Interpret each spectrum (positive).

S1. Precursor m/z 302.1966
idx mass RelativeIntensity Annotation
1 81.070 7 C6H9+
2 84.082 5 C5H10N+
3 86.097 5 C5H12N+
4 102.092 100 C5H12NO+
5 103.096 7
6 111.117 25 C8H15+
7 123.117 23 C9H15+
8 140.071 7 C7H10NO2+
9 245.129 10
10 302.196 71 C15H28NO5+ precursor
-> [M+H]+ of C15H27NO5; best candidate, uncertain: CC1(C)CC(OC(=O)CCC(=O)O)CC(C)(C)N1CCO. Eluted at 1.1 min.
Chance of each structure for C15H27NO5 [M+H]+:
- 0.62 CC1(C)CC(OC(=O)CCC(=O)O)CC(C)(C)N1CCO
- 0.05 CC1(C)CC(O)CC(C)(C)N1CCOC(=O)CCC(=O)O
- 0.04 CCON1C(C)(C)CC(OC(=O)CCC(=O)O)CC1(C)C
- 0.03 CC(O)N1C(C)(C)CC(OC(=O)CCC(=O)O)CC1(C)C
- 0.26 other

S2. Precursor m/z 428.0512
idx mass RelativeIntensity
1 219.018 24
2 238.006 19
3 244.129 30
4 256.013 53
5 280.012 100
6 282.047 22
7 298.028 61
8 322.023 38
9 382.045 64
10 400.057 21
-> Likely metal adduct ion. Eluted at 1.1 min.

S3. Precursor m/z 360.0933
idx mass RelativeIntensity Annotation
1 85.029 4
2 96.044 6 C5H6NO+
3 136.040 5 C7H6NO2+
4 152.034 51 C7H6NO3+
5 153.038 4
6 164.034 57 C8H6NO3+
7 180.029 100 C8H6NO4+
8 181.033 11
9 182.045 19 C8H8NO4+
10 198.040 14 C8H8NO5+
-> Tentatively TRIBOA-glucoside, O=C1C(OC2OC(CO)C(O)C(O)C2O)Oc2cc(O)ccc2N1O or a related isomer (C14H17NO10, [M+H]+). Eluted at 1.1 min.
Chance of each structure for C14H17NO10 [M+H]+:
- 0.54 TRIBOA-glucoside, O=C1C(OC2OC(CO)C(O)C(O)C2O)Oc2cc(O)ccc2N1O
- 0.46 other

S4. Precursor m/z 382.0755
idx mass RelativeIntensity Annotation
1 141.052 3
2 147.029 6 C5H7O5+
3 169.047 6 C6H10NaO4+
4 185.042 100 C6H10NaO5+
5 186.046 9
6 203.053 29 C6H12NaO6+
7 231.048 41 C7H12NaO7+
8 232.050 4
9 365.072 6
10 382.075 33 C14H17NNaO10+ precursor
-> Ion C14H17NNaO10+, likely [M+Na]+ of C14H17NO10; structure open. This ion alone may not settle the call. Eluted at 1.1 min.

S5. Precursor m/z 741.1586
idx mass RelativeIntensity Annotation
1 185.042 62 C6H10NaO5+
2 186.048 4
3 203.053 16 C6H12NaO6+
4 231.048 33 C7H12NaO7+
5 268.017 4
6 280.013 7
7 298.023 5
8 382.075 100
9 383.079 20
10 561.078 4
-> Ion C28H34N2NaO20+, likely [2M+Na]+ of C14H17NO10; structure open. This ion alone may not settle the call. Eluted at 1.1 min.

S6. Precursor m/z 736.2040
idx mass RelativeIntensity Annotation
1 96.046 2
2 152.034 50 C7H6NO3+
3 153.038 3
4 180.008 3
5 180.029 100 C8H6NO4+
6 181.033 9
7 198.014 2
8 198.040 72 C8H8NO5+
9 199.046 7
10 382.075 6
-> Ion C28H38N3O20+, likely [2M+NH4]+ of C14H17NO10; structure open. This ion alone may not settle the call. Eluted at 1.1 min.

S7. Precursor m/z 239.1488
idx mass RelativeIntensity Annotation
1 84.960 8
2 89.060 100 C4H9O2+
3 90.064 5
4 133.086 44 C6H13O3+
5 152.035 18
6 177.115 5
7 180.030 31
8 195.123 9 C8H19O5+ (C2H4O lost)
9 216.058 5
10 239.152 10
-> [M+H]+ of C10H22O6; best candidate, uncertain: pentaethylene glycol, OCCOCCOCCOCCOCCO. Eluted at 1.2 min.
Chance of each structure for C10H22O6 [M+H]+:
- 0.52 pentaethylene glycol, OCCOCCOCCOCCOCCO
- 0.48 other

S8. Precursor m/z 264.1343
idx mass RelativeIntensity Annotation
1 97.077 15
2 99.092 100 C5H11N2+
3 125.071 40 C6H9N2O+
4 140.071 36 C7H10NO2+
5 166.051 11 C8H8NO3+ (C5H10N2 lost)
6 177.055 11 C10H9O3+ (C3H9N3 lost)
7 178.050 52 C9H8NO3+ (C4H10N2 lost)
8 230.086 9
9 247.108 18 C13H15N2O3+ (NH3 lost)
10 264.134 28 C13H18N3O3+ precursor
-> Ion C13H18N3O3+, likely [M+H]+ of C13H17N3O3; structure open. Eluted at 1.2 min.

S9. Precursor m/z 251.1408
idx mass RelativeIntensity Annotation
1 104.107 19 C5H14NO+
2 136.064 7
3 145.029 23
4 163.040 6 C9H7O3+ (C4H12N2 lost)
5 177.055 100 C10H9O3+ (C3H10N2 lost)
6 178.058 11
7 232.928 10
8 234.113 39 C13H16NO3+ (NH3 lost)
9 235.116 11
10 251.144 9
-> [M+H]+ of C13H18N2O3; best candidate, uncertain: COc1cc(C=CC(=O)NCCCN)ccc1O. Eluted at 1.2 min.
Chance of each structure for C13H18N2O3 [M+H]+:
- 0.52 COc1cc(C=CC(=O)NCCCN)ccc1O
- 0.05 COc1ccc(C=CC(=O)NCCCN)cc1O (in silico)
- 0.43 other

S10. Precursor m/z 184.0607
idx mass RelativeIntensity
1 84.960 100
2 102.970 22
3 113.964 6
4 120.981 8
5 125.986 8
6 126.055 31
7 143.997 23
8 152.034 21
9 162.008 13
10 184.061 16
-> Ion C8H10NO4+, likely [M+H]+ of C8H9NO4; structure open. Much of the strong signal is not assigned to this ion. Eluted at 1.2 min.

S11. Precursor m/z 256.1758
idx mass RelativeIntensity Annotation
1 84.961 18
2 89.060 100 C4H9O2+ (*CCOCCO)
3 133.086 70 C6H13O3+ (*CCOCCOCCO)
4 189.041 11
5 204.937 12
6 216.951 10
7 232.932 28
8 234.965 14
9 239.149 76 C10H23O6+ (NH3 lost)
10 250.939 14
-> Likely pentaethylene glycol, OCCOCCOCCOCCOCCO (C10H22O6, [M+NH4]+). Class: Organooxygen compounds. Eluted at 1.2 min.
Chance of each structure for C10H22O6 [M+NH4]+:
- 0.80 pentaethylene glycol, OCCOCCOCCOCCOCCO
- 0.20 other

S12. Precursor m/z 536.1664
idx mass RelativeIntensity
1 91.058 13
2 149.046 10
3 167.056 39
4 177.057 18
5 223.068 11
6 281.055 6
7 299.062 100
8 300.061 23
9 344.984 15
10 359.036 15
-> Likely siloxane background ion. Eluted at 1.3 min.

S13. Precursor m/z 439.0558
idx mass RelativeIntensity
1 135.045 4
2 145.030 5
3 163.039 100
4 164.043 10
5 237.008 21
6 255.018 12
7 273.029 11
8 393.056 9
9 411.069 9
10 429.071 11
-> Reads as calcium adduct ion (CaC17H19O11+). Eluted at 1.3 min.

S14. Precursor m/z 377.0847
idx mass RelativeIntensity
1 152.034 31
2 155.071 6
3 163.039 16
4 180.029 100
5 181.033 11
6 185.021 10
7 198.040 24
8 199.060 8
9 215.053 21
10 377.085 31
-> Tentative composition C16H18NaO9+. Much of the strong signal is not assigned to this ion. Eluted at 1.3 min.

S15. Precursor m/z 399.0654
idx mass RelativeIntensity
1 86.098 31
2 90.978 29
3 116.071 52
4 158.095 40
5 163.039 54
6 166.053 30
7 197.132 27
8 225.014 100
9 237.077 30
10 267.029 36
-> Small ions: 116.071 C5H10NO2+. No formula scored well. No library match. Eluted at 1.3 min.

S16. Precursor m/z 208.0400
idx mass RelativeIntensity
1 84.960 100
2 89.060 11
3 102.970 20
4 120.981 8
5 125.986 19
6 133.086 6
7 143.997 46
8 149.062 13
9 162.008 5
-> Reads as calcium adduct ion (CaC7H10N3O2+). Eluted at 1.3 min.

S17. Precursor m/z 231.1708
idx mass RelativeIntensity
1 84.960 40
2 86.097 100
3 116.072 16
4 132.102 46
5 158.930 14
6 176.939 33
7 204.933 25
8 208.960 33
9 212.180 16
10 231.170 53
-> Ion C11H23N2O3+, likely [M+H]+ of C11H22N2O3; structure open. Eluted at 1.3 min.

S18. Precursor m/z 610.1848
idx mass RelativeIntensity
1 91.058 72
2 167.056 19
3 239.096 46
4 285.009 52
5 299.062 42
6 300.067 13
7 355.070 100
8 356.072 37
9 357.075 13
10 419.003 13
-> Likely siloxane background ion. Eluted at 1.3 min.

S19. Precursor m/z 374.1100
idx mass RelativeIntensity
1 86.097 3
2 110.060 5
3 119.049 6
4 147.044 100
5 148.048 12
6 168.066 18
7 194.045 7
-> No formula scored well. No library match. Eluted at 1.4 min.

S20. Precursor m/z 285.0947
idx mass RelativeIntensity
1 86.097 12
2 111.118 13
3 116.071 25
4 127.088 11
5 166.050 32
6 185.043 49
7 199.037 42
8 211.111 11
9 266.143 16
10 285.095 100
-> Small ions: 116.071 C5H10NO2+. No formula scored well. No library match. Eluted at 1.4 min.

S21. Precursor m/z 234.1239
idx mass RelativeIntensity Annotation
1 95.061 61 C5H7N2+
2 96.081 17 C6H10N+
3 108.081 24 C7H10N+
4 121.065 6 C8H9O+
5 146.097 11 C10H12N+ (C2H4N2O2 lost)
6 177.055 8
7 190.134 100 C11H16N3+ (CO2 lost)
8 191.138 17
9 210.951 5
10 217.107 10
-> Tentative composition C12H16N3O2+. Eluted at 1.4 min.
Chance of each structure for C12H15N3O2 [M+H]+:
- 0.41 Cc1ccc(C)n1C(Cc1cnc[nH]1)C(=O)O
- 0.09 Cc1cc(C(=O)O)c(C)n1CCc1cnc[nH]1
- 0.50 other

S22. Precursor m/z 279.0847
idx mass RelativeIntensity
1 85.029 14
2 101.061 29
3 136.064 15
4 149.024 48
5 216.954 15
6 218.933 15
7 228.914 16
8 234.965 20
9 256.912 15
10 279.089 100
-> Small ions: 85.029 C4H5O2+. No formula scored well. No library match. Eluted at 1.4 min.

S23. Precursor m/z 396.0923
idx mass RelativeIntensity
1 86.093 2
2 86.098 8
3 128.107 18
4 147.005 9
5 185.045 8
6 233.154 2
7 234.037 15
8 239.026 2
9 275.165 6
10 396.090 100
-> No formula scored well. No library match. Eluted at 1.4 min.

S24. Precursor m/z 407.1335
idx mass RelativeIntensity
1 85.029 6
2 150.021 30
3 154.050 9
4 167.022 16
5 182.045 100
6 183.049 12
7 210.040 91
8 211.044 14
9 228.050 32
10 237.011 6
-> Small ions: 154.050 C7H8NO3+, 85.029 C4H5O2+. Candidate ion formulas, none certain: C14H24N4O8P+ (100% of fragment height). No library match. Eluted at 1.4 min.

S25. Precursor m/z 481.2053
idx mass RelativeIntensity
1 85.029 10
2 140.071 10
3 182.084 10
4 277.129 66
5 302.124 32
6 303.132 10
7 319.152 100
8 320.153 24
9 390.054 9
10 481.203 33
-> Losses from the precursor: C6H10O5 to 319.152. Small ions: 140.071 C7H10NO2+, 85.029 C4H5O2+. No formula scored well. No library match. Eluted at 1.5 min.

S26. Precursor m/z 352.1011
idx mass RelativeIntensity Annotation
1 136.077 1
2 185.042 3 C6H10NaO5+
3 190.048 30 C8H9NNaO3+
4 191.051 3
5 192.066 1
6 230.142 1
7 352.101 100 C14H19NNaO8+ precursor
-> Ion C14H19NNaO8+, likely [M+Na]+ of C14H19NO8; structure open. Eluted at 1.5 min.
Chance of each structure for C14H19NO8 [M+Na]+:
- 0.10 Lithospermoside, N#CC=C1C=CC(O)C(O)C1OC1OC(CO)C(O)C(O)C1O
- 0.90 other

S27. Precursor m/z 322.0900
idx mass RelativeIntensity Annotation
1 127.077 17
2 143.033 19 C6H7O4+
3 144.081 75 C10H10N+
4 160.037 92 C7H7NNaO2+
5 185.042 100 C6H10NaO5+
6 185.111 13
7 202.050 15 C11H8NO3+
8 276.128 17
9 305.149 26
10 322.090 88 C13H17NNaO7+ precursor
-> Ion C13H17NNaO7+, likely [M+Na]+ of C13H17NO7; structure open. A better scan would help confirm this. Eluted at 1.5 min.
Chance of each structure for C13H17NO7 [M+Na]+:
- 0.29 anthraniloyl-O-glucose, Nc1ccccc1C(=O)OC1OC(CO)C(O)C(O)C1O
- 0.06 O=C(O)c1ccccc1NC1OC(CO)C(O)C(O)C1O
- 0.65 other

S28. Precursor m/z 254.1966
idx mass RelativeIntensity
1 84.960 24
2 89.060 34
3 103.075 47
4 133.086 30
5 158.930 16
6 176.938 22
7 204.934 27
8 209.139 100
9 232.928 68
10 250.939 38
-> Tentative composition C11H28NO5+. A better scan would help confirm this. Much of the strong signal is not assigned to this ion. Eluted at 1.5 min.

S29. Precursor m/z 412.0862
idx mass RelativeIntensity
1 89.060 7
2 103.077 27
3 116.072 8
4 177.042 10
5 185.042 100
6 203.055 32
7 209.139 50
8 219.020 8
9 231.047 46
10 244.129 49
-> Small ions: 89.060 C4H9O2+. No formula scored well. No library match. Eluted at 1.5 min.

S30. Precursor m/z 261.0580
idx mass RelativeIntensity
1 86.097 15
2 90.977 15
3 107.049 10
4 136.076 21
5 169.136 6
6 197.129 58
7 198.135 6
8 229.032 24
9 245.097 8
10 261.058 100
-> Losses from the precursor: CH4O to 229.032. No formula scored well. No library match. Eluted at 1.5 min.

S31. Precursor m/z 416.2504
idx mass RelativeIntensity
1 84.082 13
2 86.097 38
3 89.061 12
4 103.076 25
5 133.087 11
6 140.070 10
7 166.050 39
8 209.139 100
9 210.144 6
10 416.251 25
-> Small ions: 89.061 C4H9O2+, 86.097 C5H12N+. Commonly read as 86.097 (leucine or isoleucine immonium), though other structures fit. No formula scored well. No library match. Eluted at 1.5 min.

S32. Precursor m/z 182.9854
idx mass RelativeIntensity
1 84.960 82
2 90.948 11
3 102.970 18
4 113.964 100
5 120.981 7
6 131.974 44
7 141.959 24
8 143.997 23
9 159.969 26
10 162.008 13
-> Likely inorganic or metal-containing ion. Eluted at 1.5 min.

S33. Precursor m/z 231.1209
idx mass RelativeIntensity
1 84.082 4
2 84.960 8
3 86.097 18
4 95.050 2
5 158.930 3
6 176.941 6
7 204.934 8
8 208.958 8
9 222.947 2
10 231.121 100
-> Small ions: 86.097 C5H12N+, 84.082 C5H10N+. Commonly read as 86.097 (leucine or isoleucine immonium), 84.082 (lysine or pipecolate immonium), though other structures fit. No formula scored well. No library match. Eluted at 1.6 min.

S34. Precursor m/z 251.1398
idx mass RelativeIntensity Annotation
1 104.107 7 C5H14NO+
2 145.029 21
3 177.055 100 C10H9O3+ (C3H10N2 lost)
4 178.058 13
5 207.150 3
6 210.113 3
7 232.928 3
8 234.113 66 C13H16NO3+ (NH3 lost)
9 235.116 13
10 251.140 10 C13H19N2O3+ precursor
-> [M+H]+ of C13H18N2O3; best candidate, uncertain: COc1cc(C=CC(=O)NCCCN)ccc1O. Eluted at 1.6 min.
Chance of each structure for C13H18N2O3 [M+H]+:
- 0.53 COc1cc(C=CC(=O)NCCCN)ccc1O
- 0.05 COc1ccc(C=CC(=O)NCCCN)cc1O (in silico)
- 0.42 other

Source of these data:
Organism: Zea mays
Instrument: Q-Exactive
Preparation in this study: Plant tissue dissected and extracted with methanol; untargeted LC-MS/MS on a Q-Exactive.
Sample: extract: methanol; treatment: untreated control; material: corn plant tissue
Dataset: Corn-Bacillus Interaction V
Keywords: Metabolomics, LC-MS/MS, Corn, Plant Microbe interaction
